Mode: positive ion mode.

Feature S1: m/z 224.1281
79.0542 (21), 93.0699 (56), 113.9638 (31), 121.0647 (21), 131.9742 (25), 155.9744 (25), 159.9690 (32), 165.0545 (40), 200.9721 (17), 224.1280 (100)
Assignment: Ion formula C12H18NO3+; adduct and structure open. It comes off at 7.2 min.

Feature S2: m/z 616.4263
57.0702 (8, C4H9+), 71.0856 (7, C5H11+), 89.0597 (12, C4H9O2+), 126.1360 (3), 133.0857 (5, C6H13O3+), 185.1534 (100, C11H21O2+), 259.9967 (3), 330.9767 (3), 599.4005 (7, C29H59O12+ (loss of NH3)), 616.4266 (56, precursor)
Assignment: [M+NH4]+ of C29H58O12; best candidate, uncertain: CCCCCCCCC(=O)OCCOCCOCCOCCOCCOCCOCCOCCOCCOCCO. Likely class: Fatty Acyls. It comes off at 7.2 min.
Ranked candidates for C29H58O12 [M+NH4]+: 68% CCCCCCCCC(=O)OCCOCCOCCOCCOCCOCCOCCOCCOCCOCCO; 32% something else

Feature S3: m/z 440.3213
57.0701 (8, C4H9+), 71.0856 (6, C5H11+), 89.0598 (5, C4H9O2+), 139.0844 (2), 141.1644 (2), 185.1535 (100, C11H21O2+), 299.2583 (3), 423.2951 (15, C21H43O8+ (loss of NH3)), 440.3214 (11, precursor)
Assignment: [M+NH4]+ of C21H42O8; best candidate, uncertain: CCCCCCCCC(=O)OCCOCCOCCOCCOCCOCCO. Likely class: Fatty Acyls. It comes off at 7.2 min.
Ranked candidates for C21H42O8 [M+NH4]+: 65% CCCCCCCCC(=O)OCCOCCOCCOCCOCCOCCO; 5% CC(CC(=O)OCCOCCOCCOCCOCCOCCO)CC(C)(C)C; 30% something else

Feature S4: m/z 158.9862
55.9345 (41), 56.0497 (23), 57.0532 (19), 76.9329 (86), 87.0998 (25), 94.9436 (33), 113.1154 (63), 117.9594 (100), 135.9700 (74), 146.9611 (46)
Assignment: Reads as inorganic or metal-containing ion. It comes off at 7.2 min.

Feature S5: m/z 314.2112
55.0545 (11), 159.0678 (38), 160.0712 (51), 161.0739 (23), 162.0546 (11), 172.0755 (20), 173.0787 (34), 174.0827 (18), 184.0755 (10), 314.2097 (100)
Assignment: Ion formula C20H28NO2+; adduct and structure open. This scan alone may not settle the call. It comes off at 7.2 min.

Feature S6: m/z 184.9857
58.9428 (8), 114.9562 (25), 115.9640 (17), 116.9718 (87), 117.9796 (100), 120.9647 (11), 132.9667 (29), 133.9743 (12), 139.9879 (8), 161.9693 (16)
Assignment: Reads as inorganic or metal-containing ion. It comes off at 7.2 min.

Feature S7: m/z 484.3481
57.0701 (8, C4H9+ from *CCCC), 71.0855 (7, C5H11+ from *CCCCC), 81.0700 (4, C6H9+), 89.0596 (6, C4H9O2+ from *CCOCCO), 185.1535 (100, C11H21O2+ from *CCOC(=O)CCCCCCCC), 467.3198 (21, C23H47O9+ (loss of NH3)), 484.3475 (43, precursor)
Assignment: Likely CCCCCCCCC(=O)OCCOCCOCCOCCOCCOCCOCCO (C23H46O9, [M+NH4]+). Likely class: Fatty Acyls. It comes off at 7.2 min.
Ranked candidates for C23H46O9 [M+NH4]+: 72% CCCCCCCCC(=O)OCCOCCOCCOCCOCCOCCOCCO; 28% something else

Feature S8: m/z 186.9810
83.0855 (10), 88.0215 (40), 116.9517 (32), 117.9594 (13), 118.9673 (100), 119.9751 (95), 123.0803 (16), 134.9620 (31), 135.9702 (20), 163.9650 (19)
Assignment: Reads as inorganic or metal-containing ion. It comes off at 7.2 min.

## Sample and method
Organism: Pseudomonas aeruginosa
Acquired on: Q Exactive
Study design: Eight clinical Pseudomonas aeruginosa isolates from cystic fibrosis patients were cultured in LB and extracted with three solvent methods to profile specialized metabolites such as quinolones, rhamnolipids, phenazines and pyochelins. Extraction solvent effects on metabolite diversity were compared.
Run details: health: cystic fibrosis clinical isolate; strain: isolate VVP8; medium: Lysogeny Broth (LB); material: culture; extract: ethanol
Data set: P aeruginosa specialized metabolome
